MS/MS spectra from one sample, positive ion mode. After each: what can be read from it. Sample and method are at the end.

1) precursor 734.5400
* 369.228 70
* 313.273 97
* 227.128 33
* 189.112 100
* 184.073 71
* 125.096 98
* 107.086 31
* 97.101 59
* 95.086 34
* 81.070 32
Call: Ranked ion formulas (unconfirmed): C39H76NO11+, score 0.60. Under C39H76NO11+: assigned ions: 369.228 C20H33O6+, 313.273 C19H37O3+, 227.128 C12H19O4+, 189.112 C9H17O4+, 107.086 C8H11+, 97.101 C7H13+, 95.086 C7H11+, 81.070 C6H9+. Elutes at 5.9 min.

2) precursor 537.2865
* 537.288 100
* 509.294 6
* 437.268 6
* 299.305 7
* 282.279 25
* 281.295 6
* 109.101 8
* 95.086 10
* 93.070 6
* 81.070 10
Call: Best ion formula, uncertain: C33H37N4O3+. This scan alone may not settle the call. Estimated probability 0.72. Elutes at 5.9 min.
Peak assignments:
  m/z 81.070 C6H9+
  m/z 93.070 C7H9+
  m/z 95.086 C7H11+
  m/z 109.101 C8H13+
  m/z 509.294 C32H37N4O2+
  m/z 537.288 C33H37N4O3+ precursor

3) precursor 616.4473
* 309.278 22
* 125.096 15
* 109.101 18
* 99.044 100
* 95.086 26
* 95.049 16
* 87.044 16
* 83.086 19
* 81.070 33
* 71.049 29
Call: Ranked ion formulas (unconfirmed): C37H63NO4P+, score 0.09. By mass alone: 109.101 C8H13+, 99.044 C5H7O2+, 95.086 C7H11+, 95.049 C6H7O+, 87.044 C4H7O2+, 83.086 C6H11+, 81.070 C6H9+, 71.049 C4H7O+. Elutes at 5.9 min.

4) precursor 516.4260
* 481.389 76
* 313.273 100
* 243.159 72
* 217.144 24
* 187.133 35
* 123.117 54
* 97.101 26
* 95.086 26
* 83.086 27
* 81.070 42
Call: Best ion formula, uncertain: C29H58NO6+. Elutes at 6.0 min.
Peak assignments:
  m/z 81.070 C6H9+
  m/z 83.086 C6H11+
  m/z 95.086 C7H11+
  m/z 97.101 C7H13+
  m/z 123.117 C9H15+
  m/z 187.133 C10H19O3+
  m/z 217.144 C11H21O4+
  m/z 243.159 C13H23O4+
  m/z 313.273 C19H37O3+
  m/z 481.389 C29H53O5+

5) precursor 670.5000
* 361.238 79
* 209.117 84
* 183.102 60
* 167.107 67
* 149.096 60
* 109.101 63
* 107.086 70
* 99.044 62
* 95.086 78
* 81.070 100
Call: Ranked ion formulas (unconfirmed): C34H73NO9P+, score 0.09. By mass alone: 149.096 C10H13O+, 109.101 C8H13+, 107.086 C8H11+, 99.044 C5H7O2+, 95.086 C7H11+, 81.070 C6H9+. Elutes at 6.0 min.

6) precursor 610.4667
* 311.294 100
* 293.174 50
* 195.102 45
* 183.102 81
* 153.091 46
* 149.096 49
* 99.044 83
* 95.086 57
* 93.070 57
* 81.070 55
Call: Likely formula C35H60O7 ([M+NH4]+, ion C35H64NO7+). Estimated probability 0.74. Elutes at 6.0 min.
Structure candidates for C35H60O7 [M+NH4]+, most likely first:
  CCCCCCCCCCCCC(O)C1CCC(C(O)CCCCC(=O)CC2CCCC(CC3=CC(C)OC3=O)O2)O1 0.20
  CCCCCCCCCCCCC(O)C1CCC(C(O)CCCCCC(=O)C=CCCC(O)CC2=CC(C)OC2=O)O1 0.03
  not listed 0.77
Peak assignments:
  m/z 81.070 C6H9+
  m/z 93.070 C7H9+
  m/z 95.086 C7H11+
  m/z 99.044 C5H7O2+
  m/z 149.096 C10H13O+
  m/z 153.091 C9H13O2+
  m/z 183.102 C10H15O3+
  m/z 195.102 C11H15O3+
  m/z 293.174 C17H25O4+
  m/z 311.294 C20H39O2+

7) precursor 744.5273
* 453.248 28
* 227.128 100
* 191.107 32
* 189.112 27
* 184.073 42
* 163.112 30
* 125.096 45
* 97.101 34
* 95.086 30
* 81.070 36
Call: By mass alone: 163.112 C11H15O+, 97.101 C7H13+, 95.086 C7H11+, 81.070 C6H9+. Elutes at 5.9 min.

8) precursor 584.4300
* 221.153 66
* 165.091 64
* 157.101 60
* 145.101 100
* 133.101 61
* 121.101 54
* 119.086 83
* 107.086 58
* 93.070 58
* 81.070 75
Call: Ranked ion formulas (unconfirmed): C36H58NO5+, score 0.78. Under C36H58NO5+: fragment formulas: 221.153 C14H21O2+, 165.091 C10H13O2+, 157.101 C12H13+, 145.101 C11H13+, 119.086 C9H11+, 107.086 C8H11+, 93.070 C7H9+, 81.070 C6H9+. Elutes at 5.9 min.

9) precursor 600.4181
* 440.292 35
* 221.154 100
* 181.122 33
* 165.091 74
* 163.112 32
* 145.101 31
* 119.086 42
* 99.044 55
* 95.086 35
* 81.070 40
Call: Ranked ion formulas (unconfirmed): C36H59NO4P+, score 0.21. By mass alone: 163.112 C11H15O+, 145.101 C11H13+, 119.086 C9H11+, 99.044 C5H7O2+, 95.086 C7H11+, 81.070 C6H9+. Elutes at 5.8 min.

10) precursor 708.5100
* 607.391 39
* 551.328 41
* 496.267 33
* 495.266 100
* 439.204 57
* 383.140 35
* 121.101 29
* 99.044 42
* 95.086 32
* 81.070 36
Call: By mass alone: 99.044 C5H7O2+, 95.086 C7H11+, 81.070 C6H9+. Elutes at 6.0 min.

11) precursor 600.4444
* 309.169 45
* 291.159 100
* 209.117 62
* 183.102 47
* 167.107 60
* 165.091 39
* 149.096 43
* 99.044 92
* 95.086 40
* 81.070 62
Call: Likely formula C33H58O8 ([M+NH4]+, ion C33H62NO8+). Estimated probability 0.80. Elutes at 5.9 min.
Peak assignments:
  m/z 81.070 C6H9+
  m/z 95.086 C7H11+
  m/z 99.044 C5H7O2+
  m/z 149.096 C10H13O+
  m/z 165.091 C10H13O2+
  m/z 167.107 C10H15O2+
  m/z 183.102 C10H15O3+
  m/z 209.117 C12H17O3+
  m/z 291.159 C17H23O4+
  m/z 309.169 C17H25O5+

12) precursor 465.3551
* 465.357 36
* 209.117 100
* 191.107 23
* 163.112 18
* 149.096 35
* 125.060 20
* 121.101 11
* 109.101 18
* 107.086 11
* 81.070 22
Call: Best ion formula, uncertain: C28H49O5+. May be an in-source fragment. Estimated probability 0.84. Elutes at 5.9 min.
Peak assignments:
  m/z 81.070 C6H9+
  m/z 107.086 C8H11+
  m/z 109.101 C8H13+
  m/z 125.060 C7H9O2+
  m/z 149.096 C10H13O+
  m/z 163.112 C11H15O+
  m/z 191.107 C12H15O2+
  m/z 209.117 C12H17O3+
  m/z 465.357 C28H49O5+ precursor

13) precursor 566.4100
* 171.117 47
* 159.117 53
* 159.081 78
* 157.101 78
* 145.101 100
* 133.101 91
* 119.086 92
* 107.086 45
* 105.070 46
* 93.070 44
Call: Ranked ion formulas (unconfirmed): C38H52N3O+, score 0.13. By mass alone: 171.117 C13H15+, 159.117 C12H15+, 157.101 C12H13+, 145.101 C11H13+, 119.086 C9H11+, 107.086 C8H11+, 105.070 C8H9+, 93.070 C7H9+. Elutes at 5.9 min.

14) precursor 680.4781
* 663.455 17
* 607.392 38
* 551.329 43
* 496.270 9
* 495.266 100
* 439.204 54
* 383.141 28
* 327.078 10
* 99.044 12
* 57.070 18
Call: [M+NH4]+ of C42H63O4P, probably Tris(2,4-di-tert-butylphenyl)phosphate, CC(C)(C)c1ccc(OP(=O)(Oc2ccc(C(C)(C)C)cc2C(C)(C)C)Oc2ccc(C(C)(C)C)cc2C(C)(C)C)c(C(C)(C)C)c1. Likely class: Organic phosphoric acids and derivatives. Estimated probability 0.81. Elutes at 5.9 min.
Structure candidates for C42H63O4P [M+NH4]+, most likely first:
  Tris(2,4-di-tert-butylphenyl)phosphate, CC(C)(C)c1ccc(OP(=O)(Oc2ccc(C(C)(C)C)cc2C(C)(C)C)Oc2ccc(C(C)(C)C)cc2C(C)(C)C)c(C(C)(C)C)c1 0.81
  not listed 0.19
Peak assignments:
  m/z 57.070 C4H9+ (*C(C)(C)C)
  m/z 327.078 C18H16O4P+
  m/z 383.141 C22H24O4P+
  m/z 439.204 C26H32O4P+
  m/z 495.266 C30H40O4P+
  m/z 551.329 C34H48O4P+
  m/z 607.392 C38H56O4P+
  m/z 663.455 C42H64O4P+

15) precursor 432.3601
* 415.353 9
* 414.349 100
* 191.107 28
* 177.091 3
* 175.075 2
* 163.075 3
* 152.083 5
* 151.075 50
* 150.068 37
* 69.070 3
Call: Ranked ion formulas (unconfirmed): C26H46N3O2+, score 0.50. The first would be C26H45N3O2 as [M+H]+. Under C26H46N3O2+: fragments: 414.349 C26H44N3O+, 191.107 C12H15O2+, 152.083 C7H10N3O+, 151.075 C9H11O2+. Mass differences fit H2O to 414.349. Elutes at 5.8 min.

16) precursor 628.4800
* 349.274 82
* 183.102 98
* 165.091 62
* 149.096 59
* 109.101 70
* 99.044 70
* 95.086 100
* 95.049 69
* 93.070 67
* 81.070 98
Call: Best ion formula, uncertain: C35H66NO8+. Estimated probability 0.64. Elutes at 5.9 min.
Peak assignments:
  m/z 81.070 C6H9+
  m/z 93.070 C7H9+
  m/z 95.049 C6H7O+
  m/z 95.086 C7H11+
  m/z 99.044 C5H7O2+
  m/z 109.101 C8H13+
  m/z 149.096 C10H13O+
  m/z 165.091 C10H13O2+
  m/z 183.102 C10H15O3+
  m/z 349.274 C22H37O3+

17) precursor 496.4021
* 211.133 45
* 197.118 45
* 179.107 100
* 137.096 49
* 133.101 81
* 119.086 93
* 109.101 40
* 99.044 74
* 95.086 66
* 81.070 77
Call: Best ion formula, uncertain: C29H54NO5+. Another ion of the same compound would help confirm this. Estimated probability 0.76. Elutes at 6.0 min.
Peak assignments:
  m/z 81.070 C6H9+
  m/z 95.086 C7H11+
  m/z 99.044 C5H7O2+
  m/z 109.101 C8H13+
  m/z 119.086 C9H11+
  m/z 137.096 C9H13O+
  m/z 179.107 C11H15O2+
  m/z 197.118 C11H17O3+
  m/z 211.133 C12H19O3+

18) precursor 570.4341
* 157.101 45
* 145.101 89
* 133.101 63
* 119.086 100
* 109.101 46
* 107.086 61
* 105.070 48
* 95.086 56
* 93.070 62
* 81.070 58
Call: Best ion formula, uncertain: C39H56NO2+. Estimated probability 0.71. Elutes at 6.0 min.
Peak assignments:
  m/z 81.070 C6H9+
  m/z 93.070 C7H9+
  m/z 95.086 C7H11+
  m/z 105.070 C8H9+
  m/z 107.086 C8H11+
  m/z 109.101 C8H13+
  m/z 119.086 C9H11+
  m/z 145.101 C11H13+
  m/z 157.101 C12H13+

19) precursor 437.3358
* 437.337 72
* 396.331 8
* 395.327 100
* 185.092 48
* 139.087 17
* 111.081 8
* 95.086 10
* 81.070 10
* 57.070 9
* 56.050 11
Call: Ranked ion formulas (unconfirmed): C25H45N2O4+, score 0.23. By mass alone: 111.081 C7H11O+, 95.086 C7H11+, 81.070 C6H9+, 57.070 C4H9+, 56.050 C3H6N+. Elutes at 5.9 min.

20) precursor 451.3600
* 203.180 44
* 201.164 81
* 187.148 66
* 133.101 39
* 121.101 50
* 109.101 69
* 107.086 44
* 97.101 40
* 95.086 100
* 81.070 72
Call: [M+H-H2O]+ of C31H48O3, probably methyl betulonate, C=C(C)C1CCC2(C(=O)OC)CCC3(C)C(CCC4C5(C)CCC(=O)C(C)(C)C5CCC43C)C12. Likely class: Prenol lipids. Estimated probability 0.71. Elutes at 5.9 min.
Structure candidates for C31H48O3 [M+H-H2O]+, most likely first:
  methyl betulonate, C=C(C)C1CCC2(C(=O)OC)CCC3(C)C(CCC4C5(C)CCC(=O)C(C)(C)C5CCC43C)C12 0.71
  not listed 0.29
Peak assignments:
  m/z 81.070 C6H9+
  m/z 95.086 C7H11+
  m/z 97.101 C7H13+
  m/z 107.086 C8H11+
  m/z 109.101 C8H13+
  m/z 187.148 C14H19+
  m/z 201.164 C15H21+
  m/z 203.180 C15H23+

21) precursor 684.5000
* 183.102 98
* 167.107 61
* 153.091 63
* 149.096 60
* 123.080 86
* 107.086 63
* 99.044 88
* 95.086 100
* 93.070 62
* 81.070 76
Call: Ranked ion formulas (unconfirmed): C45H66NO4+, score 0.18. By mass alone: 149.096 C10H13O+, 107.086 C8H11+, 99.044 C5H7O2+, 95.086 C7H11+, 93.070 C7H9+, 81.070 C6H9+. Elutes at 5.9 min.

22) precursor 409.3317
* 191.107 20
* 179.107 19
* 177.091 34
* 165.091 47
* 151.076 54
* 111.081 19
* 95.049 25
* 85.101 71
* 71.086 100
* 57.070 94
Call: Ion formula C25H45O4+; adduct and structure open. This scan alone may not settle the call. Estimated probability 0.92. Elutes at 5.8 min.
Peak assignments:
  m/z 57.070 C4H9+
  m/z 71.086 C5H11+
  m/z 85.101 C6H13+
  m/z 95.049 C6H7O+
  m/z 111.081 C7H11O+
  m/z 151.076 C9H11O2+
  m/z 165.091 C10H13O2+
  m/z 177.091 C11H13O2+
  m/z 179.107 C11H15O2+
  m/z 191.107 C12H15O2+

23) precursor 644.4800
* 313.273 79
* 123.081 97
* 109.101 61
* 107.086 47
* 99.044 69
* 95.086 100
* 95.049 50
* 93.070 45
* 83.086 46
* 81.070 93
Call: Ranked ion formulas (unconfirmed): C39H67NO4P+, score 0.20. By mass alone: 109.101 C8H13+, 107.086 C8H11+, 99.044 C5H7O2+, 95.086 C7H11+, 95.049 C6H7O+, 93.070 C7H9+, 83.086 C6H11+, 81.070 C6H9+. Elutes at 5.9 min.

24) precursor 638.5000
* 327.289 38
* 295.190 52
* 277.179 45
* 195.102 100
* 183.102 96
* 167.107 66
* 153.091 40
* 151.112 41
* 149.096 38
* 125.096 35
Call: Best ion formula, uncertain: C37H68NO7+. Estimated probability 0.59. Elutes at 5.9 min.
Peak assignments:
  m/z 149.096 C10H13O+
  m/z 151.112 C10H15O+
  m/z 153.091 C9H13O2+
  m/z 167.107 C10H15O2+
  m/z 183.102 C10H15O3+
  m/z 195.102 C11H15O3+
  m/z 277.179 C17H25O3+
  m/z 295.190 C17H27O4+
  m/z 327.289 C20H39O3+

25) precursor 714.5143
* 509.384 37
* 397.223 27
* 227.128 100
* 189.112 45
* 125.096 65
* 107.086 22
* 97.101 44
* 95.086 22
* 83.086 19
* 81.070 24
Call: Best ion formula, uncertain: C39H72NO10+. Elutes at 5.9 min.
Peak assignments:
  m/z 81.070 C6H9+
  m/z 83.086 C6H11+
  m/z 95.086 C7H11+
  m/z 97.101 C7H13+
  m/z 107.086 C8H11+
  m/z 189.112 C9H17O4+
  m/z 227.128 C12H19O4+
  m/z 397.223 C21H33O7+
  m/z 509.384 C30H53O6+

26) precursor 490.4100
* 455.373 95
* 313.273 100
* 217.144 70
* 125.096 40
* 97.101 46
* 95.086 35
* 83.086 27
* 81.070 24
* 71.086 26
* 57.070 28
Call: Best ion formula, uncertain: C27H56NO6+. Elutes at 5.8 min.
Peak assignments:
  m/z 57.070 C4H9+
  m/z 71.086 C5H11+
  m/z 81.070 C6H9+
  m/z 83.086 C6H11+
  m/z 95.086 C7H11+
  m/z 97.101 C7H13+
  m/z 217.144 C11H21O4+
  m/z 313.273 C19H37O3+
  m/z 455.373 C27H51O5+

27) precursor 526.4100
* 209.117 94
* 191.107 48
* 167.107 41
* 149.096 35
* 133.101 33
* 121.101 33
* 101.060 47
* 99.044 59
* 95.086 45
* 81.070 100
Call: Likely formula C30H52O6 ([M+NH4]+, ion C30H56NO6+). Estimated probability 0.74. Elutes at 5.8 min.
Peak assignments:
  m/z 81.070 C6H9+
  m/z 95.086 C7H11+
  m/z 99.044 C5H7O2+
  m/z 101.060 C5H9O2+
  m/z 149.096 C10H13O+
  m/z 167.107 C10H15O2+
  m/z 191.107 C12H15O2+
  m/z 209.117 C12H17O3+

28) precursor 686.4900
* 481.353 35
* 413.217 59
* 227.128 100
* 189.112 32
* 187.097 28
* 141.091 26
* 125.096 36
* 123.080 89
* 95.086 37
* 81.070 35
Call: By mass alone: 95.086 C7H11+, 81.070 C6H9+. Elutes at 5.9 min.

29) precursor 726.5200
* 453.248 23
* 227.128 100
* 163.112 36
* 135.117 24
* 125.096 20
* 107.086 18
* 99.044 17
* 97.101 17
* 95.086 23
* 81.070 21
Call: Likely formula C40H68O10 ([M+NH4]+, ion C40H72NO10+). Estimated probability 0.79. Elutes at 6.0 min.
Peak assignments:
  m/z 81.070 C6H9+
  m/z 95.086 C7H11+
  m/z 97.101 C7H13+
  m/z 99.044 C5H7O2+
  m/z 107.086 C8H11+
  m/z 135.117 C10H15+
  m/z 163.112 C11H15O+
  m/z 227.128 C12H19O4+
  m/z 453.248 C24H37O8+

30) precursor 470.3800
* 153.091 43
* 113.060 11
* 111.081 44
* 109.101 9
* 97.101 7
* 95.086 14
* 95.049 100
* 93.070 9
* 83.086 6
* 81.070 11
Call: By mass alone: 113.060 C6H9O2+, 111.081 C7H11O+, 109.101 C8H13+, 97.101 C7H13+, 95.086 C7H11+, 95.049 C6H7O+, 93.070 C7H9+, 83.086 C6H11+, 81.070 C6H9+. Elutes at 5.8 min.

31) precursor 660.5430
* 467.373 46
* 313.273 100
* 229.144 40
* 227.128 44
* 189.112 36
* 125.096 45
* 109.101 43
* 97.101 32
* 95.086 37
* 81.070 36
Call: Best ion formula, uncertain: C37H74NO8+. Elutes at 5.9 min.
Peak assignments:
  m/z 81.070 C6H9+
  m/z 95.086 C7H11+
  m/z 97.101 C7H13+
  m/z 109.101 C8H13+
  m/z 189.112 C9H17O4+
  m/z 227.128 C12H19O4+
  m/z 229.144 C12H21O4+
  m/z 313.273 C19H37O3+

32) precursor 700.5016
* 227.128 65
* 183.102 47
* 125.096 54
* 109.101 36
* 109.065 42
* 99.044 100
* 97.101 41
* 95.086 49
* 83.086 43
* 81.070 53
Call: Best ion formula, uncertain: C38H70NO10+. Elutes at 5.8 min.
Peak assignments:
  m/z 81.070 C6H9+
  m/z 83.086 C6H11+
  m/z 95.086 C7H11+
  m/z 97.101 C7H13+
  m/z 99.044 C5H7O2+
  m/z 109.065 C7H9O+
  m/z 109.101 C8H13+
  m/z 183.102 C10H15O3+
  m/z 227.128 C12H19O4+

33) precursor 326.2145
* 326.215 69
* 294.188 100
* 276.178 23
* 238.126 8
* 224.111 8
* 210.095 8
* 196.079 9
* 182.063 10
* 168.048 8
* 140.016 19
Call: Likely formula C18H31NO2S ([M+H]+, ion C18H32NO2S+). Estimated probability 0.71. Elutes at 5.9 min.
Peak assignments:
  m/z 140.016 C6H6NOS+
  m/z 168.048 C8H10NOS+
  m/z 182.063 C9H12NOS+
  m/z 196.079 C10H14NOS+
  m/z 210.095 C11H16NOS+
  m/z 224.111 C12H18NOS+
  m/z 238.126 C13H20NOS+
  m/z 276.178 C17H26NS+
  m/z 294.188 C17H28NOS+
  m/z 326.215 C18H32NO2S+ precursor

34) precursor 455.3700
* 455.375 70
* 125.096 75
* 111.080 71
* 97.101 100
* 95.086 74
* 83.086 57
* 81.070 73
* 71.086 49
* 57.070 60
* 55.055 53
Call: By mass alone: 111.080 C7H11O+, 97.101 C7H13+, 95.086 C7H11+, 83.086 C6H11+, 81.070 C6H9+, 71.086 C5H11+, 57.070 C4H9+, 55.055 C4H7+. Elutes at 5.8 min.

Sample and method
Organism: Homo sapiens
MS platform: Q Exactive
Run details: clinical group: healthy; material: feces; method: C18 positive ESI, Q Exactive; extract: ethanol-water (9:1)
Title: Amerindians UrbanizationGradient
